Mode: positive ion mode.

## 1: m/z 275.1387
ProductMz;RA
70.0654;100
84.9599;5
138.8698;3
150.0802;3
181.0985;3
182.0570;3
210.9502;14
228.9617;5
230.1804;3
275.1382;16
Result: Ion formula probably C15H19N2O3+. (p = 0.71). Elutes at 134 s.
Assigned peaks: 275.1382 = precursor; 70.0654 = C4H8N+

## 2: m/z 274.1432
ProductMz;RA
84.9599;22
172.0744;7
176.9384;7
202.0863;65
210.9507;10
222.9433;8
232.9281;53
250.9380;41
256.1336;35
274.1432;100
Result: Ion formula probably C16H20NO3+. Elutes at 150 s.

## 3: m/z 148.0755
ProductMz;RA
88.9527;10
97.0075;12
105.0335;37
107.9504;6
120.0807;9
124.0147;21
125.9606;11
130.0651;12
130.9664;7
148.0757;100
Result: The ion is C9H10NO+. Elutes at 186 s.

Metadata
Sample origin: Homo sapiens
Acquired on: Q Exactive
Dilution factor: DF100
Method: C18 RP-UHPLC Q Exactive positive
Dose: 50 mg feces
Material: feces
Study: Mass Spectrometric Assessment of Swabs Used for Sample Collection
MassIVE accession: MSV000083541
